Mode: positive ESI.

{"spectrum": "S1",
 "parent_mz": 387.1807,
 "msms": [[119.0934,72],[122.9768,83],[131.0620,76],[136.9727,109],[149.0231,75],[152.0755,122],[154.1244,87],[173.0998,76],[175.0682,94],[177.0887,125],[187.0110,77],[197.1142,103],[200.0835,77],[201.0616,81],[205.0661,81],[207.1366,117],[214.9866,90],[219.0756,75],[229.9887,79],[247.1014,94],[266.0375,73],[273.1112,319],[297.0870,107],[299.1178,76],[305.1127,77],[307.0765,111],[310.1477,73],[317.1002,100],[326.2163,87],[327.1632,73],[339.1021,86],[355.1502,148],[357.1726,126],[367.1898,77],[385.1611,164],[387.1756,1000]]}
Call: Tentative composition C20H28NaO6+. A better scan would help confirm this. It comes off at 3.0 min.

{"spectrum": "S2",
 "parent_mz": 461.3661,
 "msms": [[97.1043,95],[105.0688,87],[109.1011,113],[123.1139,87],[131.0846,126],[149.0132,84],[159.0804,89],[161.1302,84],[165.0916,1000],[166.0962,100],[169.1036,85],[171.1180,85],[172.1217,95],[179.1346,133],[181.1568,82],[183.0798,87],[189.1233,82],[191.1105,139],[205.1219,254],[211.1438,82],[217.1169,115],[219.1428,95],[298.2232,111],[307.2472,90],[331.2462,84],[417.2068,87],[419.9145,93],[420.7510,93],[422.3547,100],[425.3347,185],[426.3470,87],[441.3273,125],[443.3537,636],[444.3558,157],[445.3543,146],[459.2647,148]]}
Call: Tentative composition C29H49O4+. It comes off at 6.8 min.
Annotated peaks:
- m/z 443.3537 C29H47O3+
- m/z 205.1219 C13H17O2+
- m/z 183.0798 C13H11O+
- m/z 181.1568 C12H21O+
- m/z 171.1180 C13H15+
- m/z 165.0916 C10H13O2+
- m/z 159.0804 C11H11O+
- m/z 131.0846 C10H11+
- m/z 109.1011 C8H13+
- m/z 105.0688 C8H9+
Possible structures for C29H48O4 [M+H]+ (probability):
- 13'-carboxy-alpha-tocopherol, Cc1c(C)c2c(c(C)c1O)CCC(C)(CCCC(C)CCCC(C)CCCC(C)C(=O)O)O2, p=0.21
- not listed, p=0.79

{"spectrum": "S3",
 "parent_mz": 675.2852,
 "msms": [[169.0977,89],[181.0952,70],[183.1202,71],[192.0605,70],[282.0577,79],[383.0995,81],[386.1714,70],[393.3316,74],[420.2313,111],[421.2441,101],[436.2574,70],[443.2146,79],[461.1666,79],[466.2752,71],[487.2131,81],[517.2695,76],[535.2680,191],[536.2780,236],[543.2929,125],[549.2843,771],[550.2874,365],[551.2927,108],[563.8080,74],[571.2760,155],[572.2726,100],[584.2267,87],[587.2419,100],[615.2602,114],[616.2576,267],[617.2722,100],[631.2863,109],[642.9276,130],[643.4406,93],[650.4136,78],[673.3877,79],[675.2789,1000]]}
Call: Tentative composition C37H40N4NaO7+. This ion alone may not settle the call. It comes off at 9.6 min.

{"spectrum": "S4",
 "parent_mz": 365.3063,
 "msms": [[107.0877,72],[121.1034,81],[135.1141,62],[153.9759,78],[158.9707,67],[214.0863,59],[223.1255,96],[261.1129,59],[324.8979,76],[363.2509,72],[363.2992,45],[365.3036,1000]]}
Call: Tentative composition C23H41O3+. It comes off at 8.7 min.

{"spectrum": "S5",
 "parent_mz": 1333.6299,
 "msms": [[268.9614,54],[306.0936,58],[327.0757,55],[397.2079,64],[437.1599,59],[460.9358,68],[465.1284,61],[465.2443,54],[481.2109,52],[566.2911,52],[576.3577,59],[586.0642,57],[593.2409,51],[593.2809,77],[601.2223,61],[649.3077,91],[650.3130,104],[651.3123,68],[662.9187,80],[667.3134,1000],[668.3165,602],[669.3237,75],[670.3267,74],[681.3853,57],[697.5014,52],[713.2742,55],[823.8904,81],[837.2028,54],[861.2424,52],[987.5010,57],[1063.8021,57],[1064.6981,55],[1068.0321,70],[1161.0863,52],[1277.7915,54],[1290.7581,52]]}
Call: Tentative composition C76H85N8O14+. This ion alone may not settle the call. Some main peaks are unassigned, so the spectrum may be mixed. It comes off at 9.9 min.

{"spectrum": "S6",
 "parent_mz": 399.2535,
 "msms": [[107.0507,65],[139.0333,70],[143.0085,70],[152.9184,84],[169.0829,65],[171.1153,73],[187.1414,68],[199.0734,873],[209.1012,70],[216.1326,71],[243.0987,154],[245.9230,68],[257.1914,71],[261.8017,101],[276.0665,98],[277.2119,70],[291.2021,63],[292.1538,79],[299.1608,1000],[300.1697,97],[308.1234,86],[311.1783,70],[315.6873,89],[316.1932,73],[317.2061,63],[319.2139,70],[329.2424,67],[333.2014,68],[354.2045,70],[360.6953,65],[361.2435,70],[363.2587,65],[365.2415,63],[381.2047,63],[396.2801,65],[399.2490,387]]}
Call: Tentatively Tri(butoxyethyl)phosphate, CCCCOCCOP(=O)(OCCOCCCC)OCCOCCCC or a related isomer (C18H39O7P, [M+H]+). It comes off at 5.7 min.
Annotated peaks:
- m/z 399.2490 precursor
- m/z 311.1783 C17H28O3P+
- m/z 299.1608 C12H28O6P+
- m/z 243.0987 C8H20O6P+
- m/z 171.1153 C13H15+
- m/z 143.0085 C2H8O5P+
- m/z 107.0507 C7H7O+
Possible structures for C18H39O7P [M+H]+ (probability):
- Tri(butoxyethyl)phosphate, CCCCOC(C)OP(=O)(OC(C)OCCCC)OC(C)OCCCC, p=0.60
- tris[1-(2-methylpropoxy)ethyl] phosphate, CC(C)COC(C)OP(=O)(OC(C)OCC(C)C)OC(C)OCC(C)C, p=0.07
- not listed, p=0.33

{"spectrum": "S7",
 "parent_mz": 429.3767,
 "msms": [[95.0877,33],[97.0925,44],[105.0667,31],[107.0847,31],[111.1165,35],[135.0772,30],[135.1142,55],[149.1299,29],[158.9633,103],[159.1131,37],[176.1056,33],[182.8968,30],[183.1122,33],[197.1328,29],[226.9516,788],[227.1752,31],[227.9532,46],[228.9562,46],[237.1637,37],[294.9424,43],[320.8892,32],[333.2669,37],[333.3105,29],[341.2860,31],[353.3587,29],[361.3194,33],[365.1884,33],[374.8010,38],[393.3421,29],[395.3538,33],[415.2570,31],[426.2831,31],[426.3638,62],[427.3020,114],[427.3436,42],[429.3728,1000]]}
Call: Tentative composition C29H49O2+. A better scan would help confirm this. It comes off at 10.4 min.

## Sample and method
Organism or sample type: Cyanobacteria
MS platform: maXis
Preparation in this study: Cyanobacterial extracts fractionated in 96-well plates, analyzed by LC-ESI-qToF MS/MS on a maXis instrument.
Method: LC-ESI-qToF MS/MS, maXis
Title: Cyanobacteria
